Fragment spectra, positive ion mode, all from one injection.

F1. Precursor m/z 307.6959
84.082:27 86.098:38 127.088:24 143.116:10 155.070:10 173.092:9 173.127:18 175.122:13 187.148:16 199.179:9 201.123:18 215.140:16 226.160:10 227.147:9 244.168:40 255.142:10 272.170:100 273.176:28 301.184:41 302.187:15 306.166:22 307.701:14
Unknown. It comes off at 2.1 min.

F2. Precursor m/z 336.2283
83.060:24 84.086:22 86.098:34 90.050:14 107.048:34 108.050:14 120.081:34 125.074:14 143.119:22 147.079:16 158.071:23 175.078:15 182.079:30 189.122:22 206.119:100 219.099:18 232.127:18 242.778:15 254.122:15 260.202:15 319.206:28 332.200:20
By mass alone: 120.081 C8H10N+, 83.060 C4H7N2+. It comes off at 2.2 min.

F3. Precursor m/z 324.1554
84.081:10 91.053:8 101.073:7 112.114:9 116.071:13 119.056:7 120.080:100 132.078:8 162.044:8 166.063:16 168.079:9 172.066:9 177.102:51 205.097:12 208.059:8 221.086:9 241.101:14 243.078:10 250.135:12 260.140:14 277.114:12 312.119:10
Ion formula probably C15H22N3O5+. Estimated probability 0.54. It comes off at 0.9 min.
Peaks: 84.081 C5H10N+; 91.053 C7H7+; 116.071 C5H10NO2+; 120.080 C8H10N+; 177.102 C10H13N2O+; 205.097 C11H13N2O2+; 208.059 C10H10NO4+
Candidates for C15H21N3O5 [M+H]+, with the chance of each: Gly-Phe-Thr, CC(O)C(NC(=O)C(Cc1ccccc1)NC(=O)CN)C(=O)O, p=19%; Phe-Gly-Thr, CC(O)C(NC(=O)CNC(=O)C(N)Cc1ccccc1)C(=O)O, p=5%; NC(Cc1ccccc1)C(=O)NCC(=O)NCC(=O)OCCO, p=3%; other, p=73%

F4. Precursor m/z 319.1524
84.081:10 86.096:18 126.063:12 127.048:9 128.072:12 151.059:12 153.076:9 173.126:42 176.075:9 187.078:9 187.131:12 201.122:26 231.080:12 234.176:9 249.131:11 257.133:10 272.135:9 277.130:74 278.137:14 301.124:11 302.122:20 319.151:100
By mass alone: 86.096 C5H12N+, 84.081 C5H10N+. It comes off at 2.0 min.

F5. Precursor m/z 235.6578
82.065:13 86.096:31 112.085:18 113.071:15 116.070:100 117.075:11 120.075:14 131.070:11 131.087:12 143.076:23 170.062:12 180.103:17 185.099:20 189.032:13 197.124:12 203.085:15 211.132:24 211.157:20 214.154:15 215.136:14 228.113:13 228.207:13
Unassigned. It comes off at 2.2 min.

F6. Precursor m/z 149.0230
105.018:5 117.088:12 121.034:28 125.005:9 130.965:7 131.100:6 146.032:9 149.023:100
Ion formula C8H5O3+; adduct and structure open. A better scan would help confirm this. It comes off at 1.4 min.

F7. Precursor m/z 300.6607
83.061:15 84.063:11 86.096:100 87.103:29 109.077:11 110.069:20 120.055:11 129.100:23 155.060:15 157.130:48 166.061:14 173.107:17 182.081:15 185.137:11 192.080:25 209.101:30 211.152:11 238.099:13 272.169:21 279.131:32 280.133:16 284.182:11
By mass alone: 86.096 C5H12N+, 83.061 C4H7N2+. It comes off at 2.1 min.

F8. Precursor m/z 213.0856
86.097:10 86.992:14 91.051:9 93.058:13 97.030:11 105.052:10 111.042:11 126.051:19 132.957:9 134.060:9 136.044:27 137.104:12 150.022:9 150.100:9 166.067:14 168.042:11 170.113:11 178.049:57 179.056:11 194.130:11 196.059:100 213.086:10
Ion formula probably C9H13N2O4+. A better scan would help confirm this. It comes off at 0.9 min.

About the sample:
Organism or sample type: Homo sapiens
MS platform: maXis
Study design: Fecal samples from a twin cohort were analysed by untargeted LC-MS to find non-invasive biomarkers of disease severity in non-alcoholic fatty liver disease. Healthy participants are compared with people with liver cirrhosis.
Material: feces
Method: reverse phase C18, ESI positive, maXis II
Extract: methanol-water (1:1)
Clinical group: healthy
Title: twin study
